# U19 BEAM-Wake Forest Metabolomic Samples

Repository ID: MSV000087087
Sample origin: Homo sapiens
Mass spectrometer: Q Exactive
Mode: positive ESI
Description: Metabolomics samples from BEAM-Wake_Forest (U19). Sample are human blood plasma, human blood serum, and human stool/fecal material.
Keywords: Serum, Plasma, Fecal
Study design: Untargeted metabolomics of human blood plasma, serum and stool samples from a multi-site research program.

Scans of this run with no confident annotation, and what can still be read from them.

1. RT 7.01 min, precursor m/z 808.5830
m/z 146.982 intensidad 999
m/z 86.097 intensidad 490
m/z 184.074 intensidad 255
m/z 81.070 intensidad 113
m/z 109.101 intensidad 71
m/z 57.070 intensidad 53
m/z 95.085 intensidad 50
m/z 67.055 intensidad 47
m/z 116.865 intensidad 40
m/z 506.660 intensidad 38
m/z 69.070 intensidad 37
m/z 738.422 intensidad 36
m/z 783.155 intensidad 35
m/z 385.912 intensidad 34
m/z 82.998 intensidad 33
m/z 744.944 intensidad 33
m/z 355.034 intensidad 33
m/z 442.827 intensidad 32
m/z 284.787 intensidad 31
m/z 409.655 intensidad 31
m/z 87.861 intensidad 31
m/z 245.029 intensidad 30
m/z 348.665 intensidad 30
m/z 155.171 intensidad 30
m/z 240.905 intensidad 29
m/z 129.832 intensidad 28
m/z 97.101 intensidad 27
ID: Likely formula C44H84NO8P ([M+Na]+, ion C44H84NNaO8P+). Likely class: Glycerophospholipids.
Peak formulas, by exact mass: 146.982: C2H5NaO4P+; 109.101: C8H13+; 95.085: C7H11+; 86.097: C5H12N+; 81.070: C6H9+; 67.055: C5H7+; 57.070: C4H9+

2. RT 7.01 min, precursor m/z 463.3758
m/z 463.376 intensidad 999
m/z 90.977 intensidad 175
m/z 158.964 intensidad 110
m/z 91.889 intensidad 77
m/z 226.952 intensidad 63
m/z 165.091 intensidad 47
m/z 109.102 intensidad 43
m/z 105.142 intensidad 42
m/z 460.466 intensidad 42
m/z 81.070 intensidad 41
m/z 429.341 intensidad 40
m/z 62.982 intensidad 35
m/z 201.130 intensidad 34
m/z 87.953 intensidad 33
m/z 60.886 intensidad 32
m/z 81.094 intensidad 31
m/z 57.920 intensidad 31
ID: By mass alone: 109.102 C8H13+, 81.070 C6H9+. No formula scored well. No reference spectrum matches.

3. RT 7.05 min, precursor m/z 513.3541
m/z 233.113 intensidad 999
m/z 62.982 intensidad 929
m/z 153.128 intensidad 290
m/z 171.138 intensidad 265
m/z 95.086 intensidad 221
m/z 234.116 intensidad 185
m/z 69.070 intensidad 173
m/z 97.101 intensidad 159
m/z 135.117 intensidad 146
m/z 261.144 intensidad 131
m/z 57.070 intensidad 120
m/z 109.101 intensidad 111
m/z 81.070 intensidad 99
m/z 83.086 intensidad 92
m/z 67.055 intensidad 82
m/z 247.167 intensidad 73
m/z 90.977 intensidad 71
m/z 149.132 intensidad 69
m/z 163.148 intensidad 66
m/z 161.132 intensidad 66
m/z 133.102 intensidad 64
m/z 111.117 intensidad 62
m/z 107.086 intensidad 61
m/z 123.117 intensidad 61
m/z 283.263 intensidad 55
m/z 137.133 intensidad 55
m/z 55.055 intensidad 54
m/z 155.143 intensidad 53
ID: Best ion formula, uncertain: C27H49N2O7+. This scan alone may not settle the call.
